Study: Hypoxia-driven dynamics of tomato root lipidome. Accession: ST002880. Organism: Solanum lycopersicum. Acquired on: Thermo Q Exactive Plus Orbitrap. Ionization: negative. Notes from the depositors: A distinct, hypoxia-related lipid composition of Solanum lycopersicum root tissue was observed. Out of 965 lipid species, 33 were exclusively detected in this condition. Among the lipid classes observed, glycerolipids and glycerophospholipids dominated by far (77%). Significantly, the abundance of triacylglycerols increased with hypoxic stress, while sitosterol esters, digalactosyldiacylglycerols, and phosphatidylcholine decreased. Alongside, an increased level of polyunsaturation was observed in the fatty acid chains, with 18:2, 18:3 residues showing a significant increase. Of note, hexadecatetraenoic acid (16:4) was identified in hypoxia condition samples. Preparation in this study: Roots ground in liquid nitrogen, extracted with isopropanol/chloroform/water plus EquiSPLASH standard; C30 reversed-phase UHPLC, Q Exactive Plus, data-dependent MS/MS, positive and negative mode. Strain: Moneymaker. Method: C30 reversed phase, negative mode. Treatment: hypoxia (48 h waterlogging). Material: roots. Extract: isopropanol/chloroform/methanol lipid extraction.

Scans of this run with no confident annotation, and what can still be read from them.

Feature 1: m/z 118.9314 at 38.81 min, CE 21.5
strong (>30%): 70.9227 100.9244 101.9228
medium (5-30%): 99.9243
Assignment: Likely inorganic or metal-containing ion. The spectrum may be mixed.

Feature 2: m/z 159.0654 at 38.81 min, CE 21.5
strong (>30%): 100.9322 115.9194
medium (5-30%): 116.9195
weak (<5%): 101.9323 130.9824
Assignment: Likely inorganic or metal-containing ion. The spectrum may be mixed.

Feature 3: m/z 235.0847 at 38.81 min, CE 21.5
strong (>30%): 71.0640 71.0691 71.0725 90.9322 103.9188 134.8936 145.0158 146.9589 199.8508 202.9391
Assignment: Likely inorganic or metal-containing ion. This scan alone may not settle the call.

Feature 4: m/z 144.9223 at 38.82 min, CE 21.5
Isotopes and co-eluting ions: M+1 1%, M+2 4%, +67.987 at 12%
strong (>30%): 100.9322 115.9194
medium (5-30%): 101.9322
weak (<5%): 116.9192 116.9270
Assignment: Likely inorganic or metal-containing ion.

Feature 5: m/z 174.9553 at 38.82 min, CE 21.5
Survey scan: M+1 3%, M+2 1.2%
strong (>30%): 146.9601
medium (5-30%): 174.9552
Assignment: Likely inorganic or metal-containing ion. This scan alone may not settle the call.

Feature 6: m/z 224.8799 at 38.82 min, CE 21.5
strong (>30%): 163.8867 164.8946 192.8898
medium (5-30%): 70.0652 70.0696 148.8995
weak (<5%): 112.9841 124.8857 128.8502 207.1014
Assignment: Likely inorganic or metal-containing ion.

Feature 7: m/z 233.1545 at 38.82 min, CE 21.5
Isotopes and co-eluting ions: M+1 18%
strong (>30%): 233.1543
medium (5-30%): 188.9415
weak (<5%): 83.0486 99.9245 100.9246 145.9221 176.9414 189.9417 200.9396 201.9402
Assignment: Likely inorganic or metal-containing ion. This scan alone may not settle the call.

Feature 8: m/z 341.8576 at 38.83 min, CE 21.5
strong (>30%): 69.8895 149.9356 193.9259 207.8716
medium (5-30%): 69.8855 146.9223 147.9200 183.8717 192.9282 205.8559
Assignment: Likely inorganic or metal-containing ion.

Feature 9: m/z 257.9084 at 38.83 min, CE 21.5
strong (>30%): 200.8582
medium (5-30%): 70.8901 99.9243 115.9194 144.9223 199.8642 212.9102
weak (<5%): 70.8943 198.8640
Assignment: Likely inorganic or metal-containing ion.

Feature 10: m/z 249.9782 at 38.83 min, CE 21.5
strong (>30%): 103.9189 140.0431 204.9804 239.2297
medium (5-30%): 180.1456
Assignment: Likely inorganic or metal-containing ion. This scan alone may not settle the call.

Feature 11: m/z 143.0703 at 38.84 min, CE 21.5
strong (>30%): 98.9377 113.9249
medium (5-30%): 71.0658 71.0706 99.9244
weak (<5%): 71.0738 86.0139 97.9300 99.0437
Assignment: Likely inorganic or metal-containing ion. The spectrum may be mixed.

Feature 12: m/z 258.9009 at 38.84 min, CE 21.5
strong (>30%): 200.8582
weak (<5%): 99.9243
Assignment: Likely inorganic or metal-containing ion. This scan alone may not settle the call.

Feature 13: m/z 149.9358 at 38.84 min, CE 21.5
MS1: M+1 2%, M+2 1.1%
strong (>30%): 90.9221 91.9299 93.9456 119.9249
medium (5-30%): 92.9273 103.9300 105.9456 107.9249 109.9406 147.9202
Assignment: Likely inorganic or metal-containing ion.

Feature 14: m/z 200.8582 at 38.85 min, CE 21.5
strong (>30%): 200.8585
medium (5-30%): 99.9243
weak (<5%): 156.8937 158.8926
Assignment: Likely inorganic or metal-containing ion.

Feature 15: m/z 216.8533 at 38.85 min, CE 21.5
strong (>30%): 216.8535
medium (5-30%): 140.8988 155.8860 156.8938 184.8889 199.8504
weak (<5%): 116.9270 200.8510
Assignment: Likely inorganic or metal-containing ion.
